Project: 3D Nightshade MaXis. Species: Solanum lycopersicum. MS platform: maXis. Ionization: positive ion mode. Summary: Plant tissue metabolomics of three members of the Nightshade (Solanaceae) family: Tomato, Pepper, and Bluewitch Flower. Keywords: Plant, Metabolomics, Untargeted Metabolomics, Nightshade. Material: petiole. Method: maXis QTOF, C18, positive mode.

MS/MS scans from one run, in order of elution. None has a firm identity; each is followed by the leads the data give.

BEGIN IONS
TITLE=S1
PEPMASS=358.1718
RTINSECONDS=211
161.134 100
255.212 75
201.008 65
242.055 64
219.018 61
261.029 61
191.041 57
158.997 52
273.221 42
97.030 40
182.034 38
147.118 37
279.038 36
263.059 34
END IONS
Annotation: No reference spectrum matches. No confident formula. Fragments with one fitting formula: 161.134 C12H17+, 147.118 C11H15+, 97.030 C5H5O2+.

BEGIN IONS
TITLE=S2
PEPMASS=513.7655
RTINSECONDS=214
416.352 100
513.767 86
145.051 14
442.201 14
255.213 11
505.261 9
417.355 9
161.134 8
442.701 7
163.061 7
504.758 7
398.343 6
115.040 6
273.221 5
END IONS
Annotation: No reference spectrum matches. No confident formula. Fragments with one fitting formula: 161.134 C12H17+, 115.040 C5H7O3+.

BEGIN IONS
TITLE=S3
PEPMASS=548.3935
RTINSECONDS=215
548.394 100 C32H54NO6+ (precursor)
255.211 13 C19H27+
416.351 9
530.383 7 C32H52NO5+ (loss of H2O)
145.051 4 C6H9O4+
417.355 4
405.263 4 C24H37O5+
256.214 3
387.142 3
531.384 3
161.133 3 C12H17+
115.041 2 C5H7O3+
147.119 2 C11H15+
357.135 2
END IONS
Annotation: Ion C32H54NO6+, likely [M+H]+ of C32H53NO6; structure open. Class: Steroids and steroid derivatives.
Structure candidates for C32H53NO6 [M+H]+, most likely first: CC1CCC2(NC1)OC1CC3C4CCC5CC(OC6OCC(O)C(O)C6O)CCC5(C)C4CCC3(C)C1C2C (in silico) (0.17); none of these (0.83)

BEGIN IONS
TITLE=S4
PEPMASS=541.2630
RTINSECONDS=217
275.201 100 C18H27O2+
293.211 55 C18H29O3+
416.350 36
153.093 35 C9H13O2+
257.189 21
173.133 19 C13H17+
276.204 19
187.149 17 C14H19+
255.214 17 C19H27+
417.353 17
163.114 16 C11H15O+
471.201 15 C26H31O8+ (loss of CH10O3)
294.216 14
149.097 13 C10H13O+
END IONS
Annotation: Ion C27H41O11+, likely [M+H]+ of C27H40O11; structure open.

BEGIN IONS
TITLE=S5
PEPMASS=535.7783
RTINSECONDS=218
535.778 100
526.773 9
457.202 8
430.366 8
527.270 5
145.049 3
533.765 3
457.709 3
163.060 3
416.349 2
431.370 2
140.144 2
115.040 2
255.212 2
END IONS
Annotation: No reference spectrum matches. No confident formula. Fragments with one fitting formula: 140.144 C9H18N+.

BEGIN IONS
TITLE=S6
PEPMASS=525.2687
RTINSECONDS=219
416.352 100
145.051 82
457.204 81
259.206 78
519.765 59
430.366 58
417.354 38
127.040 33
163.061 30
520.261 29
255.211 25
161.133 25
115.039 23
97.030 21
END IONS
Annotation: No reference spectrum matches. No confident formula. Fragments with one fitting formula: 97.030 C5H5O2+.

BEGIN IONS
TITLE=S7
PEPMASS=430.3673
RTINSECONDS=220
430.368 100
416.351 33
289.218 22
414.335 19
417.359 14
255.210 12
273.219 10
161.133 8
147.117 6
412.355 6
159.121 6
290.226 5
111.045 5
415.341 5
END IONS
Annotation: Ion formula probably C28H48NO2+.

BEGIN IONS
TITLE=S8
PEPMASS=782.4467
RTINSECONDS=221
207.066 100 C11H11O4+
255.211 29 C19H27+
782.445 22 C44H64NO11+ (precursor)
766.452 22
369.117 17 C24H17O4+
208.068 12
175.040 12 C10H7O3+
161.133 10 C12H17+
641.328 7
253.195 6 C19H25+
764.430 5
767.456 5
147.118 5 C11H15+
416.352 4
END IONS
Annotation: Ion formula probably C44H64NO11+.

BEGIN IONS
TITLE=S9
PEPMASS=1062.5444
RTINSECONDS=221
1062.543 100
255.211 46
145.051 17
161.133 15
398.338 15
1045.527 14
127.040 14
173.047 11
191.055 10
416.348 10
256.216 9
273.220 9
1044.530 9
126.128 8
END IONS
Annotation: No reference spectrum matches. No confident formula. Neutral losses: NH3 to 1045.527. Fragments with one fitting formula: 126.128 C8H16N+.

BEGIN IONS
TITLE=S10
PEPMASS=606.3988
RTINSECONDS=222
606.399 100 C34H56NO8+ (precursor)
255.211 20 C19H27+
161.134 12 C12H17+
588.386 10
463.269 8 C26H39O7+
147.118 5 C11H15+
256.214 5
273.219 3
114.091 2 C6H12NO+
589.392 2
145.100 2
578.400 2
416.348 2
159.120 2
END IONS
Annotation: Ion C34H56NO8+, likely [M+H]+ of C34H55NO8; structure open.
Structure candidates for C34H55NO8 [M+H]+, most likely first: COC(=O)C1OC(OC2CCC3(C)C(CCC4C3CCC3(C)C4CC4OC5(CCC(C)CN5)C(C)C43)C2)C(O)C(O)C1O (in silico) (0.13); none of these (0.87)

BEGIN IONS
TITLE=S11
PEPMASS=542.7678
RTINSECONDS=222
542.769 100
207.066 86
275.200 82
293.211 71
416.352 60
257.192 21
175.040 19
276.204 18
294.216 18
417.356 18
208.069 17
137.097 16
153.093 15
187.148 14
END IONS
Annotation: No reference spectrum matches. No confident formula.

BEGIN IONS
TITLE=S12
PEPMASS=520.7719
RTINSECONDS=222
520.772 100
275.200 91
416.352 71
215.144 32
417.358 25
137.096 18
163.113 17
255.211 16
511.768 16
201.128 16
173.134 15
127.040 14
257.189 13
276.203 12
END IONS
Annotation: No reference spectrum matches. No confident formula. Fragments with one fitting formula: 173.134 C13H17+.

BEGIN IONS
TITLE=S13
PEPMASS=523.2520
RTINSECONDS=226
275.201 100 C18H27O2+
137.097 19 C9H13O+
257.190 18 C18H25O+
219.137 18
173.134 16 C13H17+
416.351 16
259.205 15 C18H27O+
191.144 14 C13H19O+
276.205 13
201.127 12
215.145 11 C15H19O+
163.114 10 C11H15O+
181.124 8 C11H17O2+
432.343 7
END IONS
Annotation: Ion formula probably C27H39O10+.
Structure candidates for C27H38O10 [M+H]+, most likely first: CC(C=CC1=C(C)C(=O)CCC1(C)C)=CC=CC(C)OC1OC(COC(=O)CC(=O)O)C(O)C(O)C1O (in silico) (0.12); none of these (0.88)

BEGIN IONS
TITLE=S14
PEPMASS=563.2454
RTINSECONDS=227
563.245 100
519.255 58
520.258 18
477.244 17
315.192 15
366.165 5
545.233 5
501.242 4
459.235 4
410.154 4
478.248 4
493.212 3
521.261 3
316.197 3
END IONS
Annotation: Ion formula probably C27H40NaO11+. This scan alone may not settle the call.

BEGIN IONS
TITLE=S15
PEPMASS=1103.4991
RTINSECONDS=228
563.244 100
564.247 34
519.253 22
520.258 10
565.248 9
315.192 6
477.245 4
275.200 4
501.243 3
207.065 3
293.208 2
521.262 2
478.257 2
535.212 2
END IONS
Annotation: Ion formula probably C54H80NaO22+. Some main peaks are unassigned, so the spectrum may be mixed.

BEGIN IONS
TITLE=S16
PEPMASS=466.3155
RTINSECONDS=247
412.284 100
337.253 60 C24H33O+
413.285 30
319.242 24 C24H31+
209.134 19 C16H17+
227.145 18 C16H19O+
430.294 16
338.256 15
213.165 12 C16H21+
158.083 11 C7H12NO3+
225.163 8
295.242 7
227.181 7 C17H23+
320.246 6
END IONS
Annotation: Tentatively glycocholic acid, CC(CCC(=O)NCC(=O)O)C1CCC2C3C(O)CC4CC(O)CCC4(C)C3CC(O)C12C (C26H43NO6, [M+H]+). Class: Steroids and steroid derivatives.
Structure candidates for C26H43NO6 [M+H]+, most likely first: glycocholic acid, CC(CCC(=O)NCC(=O)O)C1CCC2C3C(O)CC4CC(O)CCC4(C)C3CC(O)C12C (0.69); CC(CCC(=O)NCC(=O)O)C1CCC2C3(O)CCC4CC(O)CCC4(C)C3CC(O)C12C (0.06); none of these (0.25)

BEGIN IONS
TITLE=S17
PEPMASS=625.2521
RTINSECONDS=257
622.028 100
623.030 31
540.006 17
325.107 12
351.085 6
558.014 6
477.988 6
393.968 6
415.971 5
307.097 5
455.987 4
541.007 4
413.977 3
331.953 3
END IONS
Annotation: Composition C36H37N2O8+; not identified further. Some main peaks are unassigned, so the spectrum may be mixed.

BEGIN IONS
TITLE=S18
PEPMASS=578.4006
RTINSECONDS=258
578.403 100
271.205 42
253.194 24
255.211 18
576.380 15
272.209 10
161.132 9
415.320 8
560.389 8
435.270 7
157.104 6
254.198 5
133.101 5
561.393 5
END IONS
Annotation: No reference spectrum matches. No confident formula.

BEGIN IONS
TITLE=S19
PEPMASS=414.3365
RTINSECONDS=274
414.336 100 C27H44NO2+ (precursor)
271.205 13 C19H27O+
396.325 11
161.132 7 C12H17+
114.091 6 C6H12NO+
398.340 6
272.211 5
273.222 5 C19H29O+
397.330 4
255.215 3 C19H27+
295.192 3
126.130 3 C8H16N+
END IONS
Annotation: Tentatively Solasodine, CC1CCC2(NC1)OC1CC3C4CC=C5CC(O)CCC5(C)C4CCC3(C)C1C2C (C27H43NO2, [M+H]+).
Structure candidates for C27H43NO2 [M+H]+, most likely first: Solasodine, CC1CCC2(NC1)OC1CC3C4CC=C5CC(O)CCC5(C)C4CCC3(C)C1C2C (0.58); CC1CCC2(NC1)OC1CC3C4CCC5CCC=C(O)C5(C)C4CCC3(C)C1C2C (0.06); none of these (0.36)

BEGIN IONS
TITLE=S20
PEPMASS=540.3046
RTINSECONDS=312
146.983 100 C2H5NaO4P+
481.230 81
335.258 47
540.305 39 C26H48NNaO7P+ (precursor)
482.236 19
357.242 12
147.117 11 C11H15+
336.263 10
161.134 7 C12H17+
483.238 6
240.099 6
121.103 6 C9H13+
104.106 5
END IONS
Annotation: Ion C26H48NNaO7P+, likely [M+Na]+ of C26H48NO7P; structure open. This scan alone may not settle the call.

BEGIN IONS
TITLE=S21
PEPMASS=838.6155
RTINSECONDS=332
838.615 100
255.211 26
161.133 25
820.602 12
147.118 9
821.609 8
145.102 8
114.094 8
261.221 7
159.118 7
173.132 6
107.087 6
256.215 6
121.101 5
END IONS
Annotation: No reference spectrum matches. No confident formula. Fragments with one fitting formula: 159.118 C12H15+, 147.118 C11H15+, 107.087 C8H11+.

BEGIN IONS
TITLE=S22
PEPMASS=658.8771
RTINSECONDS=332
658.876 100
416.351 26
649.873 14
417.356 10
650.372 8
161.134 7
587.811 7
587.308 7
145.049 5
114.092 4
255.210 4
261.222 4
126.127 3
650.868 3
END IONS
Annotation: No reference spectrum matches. No confident formula. Fragments with one fitting formula: 161.134 C12H17+, 126.127 C8H16N+.

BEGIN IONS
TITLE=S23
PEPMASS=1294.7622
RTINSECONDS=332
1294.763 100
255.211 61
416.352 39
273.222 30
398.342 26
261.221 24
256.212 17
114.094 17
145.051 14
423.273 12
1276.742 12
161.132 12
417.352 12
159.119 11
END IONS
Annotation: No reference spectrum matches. No confident formula. Fragments with one fitting formula: 159.119 C12H15+.

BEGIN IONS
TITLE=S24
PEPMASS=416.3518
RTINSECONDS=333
416.353 100 C27H46NO2+ (precursor)
273.220 17
255.211 10 C19H27+
398.343 9 C27H44NO+ (loss of H2O)
161.132 6 C12H17+
256.217 3
261.221 3 C18H29O+
399.334 3
405.262 3
159.118 3 C12H15+
109.103 3 C8H13+
274.225 3
135.118 2 C10H15+
369.240 2
END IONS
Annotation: Likely Tomatidine, CC1CCC2(NC1)OC1CC3C4CCC5CC(O)CCC5(C)C4CCC3(C)C1C2C (C27H45NO2, [M+H]+).
Structure candidates for C27H45NO2 [M+H]+, most likely first: Tomatidine, CC1CCC2(NC1)OC1CC3C4CCC5CC(O)CCC5(C)C4CCC3(C)C1C2C (0.87); none of these (0.13)

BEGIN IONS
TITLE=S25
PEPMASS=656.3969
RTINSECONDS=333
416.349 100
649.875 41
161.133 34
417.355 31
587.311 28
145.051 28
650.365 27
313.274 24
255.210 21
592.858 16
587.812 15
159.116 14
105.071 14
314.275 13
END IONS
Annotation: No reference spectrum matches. No confident formula. Fragments with one fitting formula: 105.071 C8H9+.

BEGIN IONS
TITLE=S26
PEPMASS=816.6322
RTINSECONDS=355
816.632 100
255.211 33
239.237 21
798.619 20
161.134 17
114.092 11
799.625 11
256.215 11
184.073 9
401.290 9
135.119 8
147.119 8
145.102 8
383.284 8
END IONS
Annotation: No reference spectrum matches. No confident formula. Fragments with one fitting formula: 161.134 C12H17+, 147.119 C11H15+, 135.119 C10H15+.

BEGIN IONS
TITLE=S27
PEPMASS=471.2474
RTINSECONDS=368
337.273 100 C19H38NaO3+
134.984 77 CH5NaO4P+
471.247 61 C22H41NaO7P+ (precursor)
338.277 16
209.023 15
147.119 9 C11H15+
359.258 9 C21H36NaO3+
135.116 5
245.227 5
95.087 5 C7H11+
END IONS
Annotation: [M+Na]+ of C22H41O7P; a weak lead is CCCCCC=CCC=CCCCCCCCC(=O)OCC(O)COP(=O)(O)OC or something close to it. Class: Glycerophospholipids.
Structure candidates for C22H41O7P [M+Na]+, most likely first: CCCCCC=CCC=CCCCCCCCC(=O)OCC(O)COP(=O)(O)OC (0.55); CCCCCC=CCC=CCCCCCCCC(=O)OC(CO)COP(=O)(O)OC (in silico) (0.06); none of these (0.39)

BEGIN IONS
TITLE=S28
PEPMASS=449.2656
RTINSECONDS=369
337.274 100 C21H37O3+
169.027 22 C4H10O5P+
338.277 21
113.001 11 CH6O4P+
263.238 8 C18H31O+
187.039 6 C4H12O6P+
95.087 5 C7H11+
123.119 5 C9H15+
135.118 5 C10H15+
121.102 4
245.227 3
109.102 3
133.101 3
137.132 3
END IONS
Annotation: [M+H]+ of C22H41O7P; a weak lead is CCCCCC=CCC=CCCCCCCCC(=O)OCC(O)COP(=O)(O)OC or something close to it.
Structure candidates for C22H41O7P [M+H]+, most likely first: CCCCCC=CCC=CCCCCCCCC(=O)OCC(O)COP(=O)(O)OC (0.59); CCCCCC=CCC=CCCCCCCCC(=O)OC(CO)COP(=O)(O)OC (in silico) (0.04); none of these (0.37)

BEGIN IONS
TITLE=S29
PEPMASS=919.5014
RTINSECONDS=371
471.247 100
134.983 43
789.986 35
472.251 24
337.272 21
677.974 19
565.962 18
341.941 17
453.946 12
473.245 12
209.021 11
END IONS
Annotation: Ion formula probably C44H82NaO14P2+. Another ion of the same compound would help confirm this.
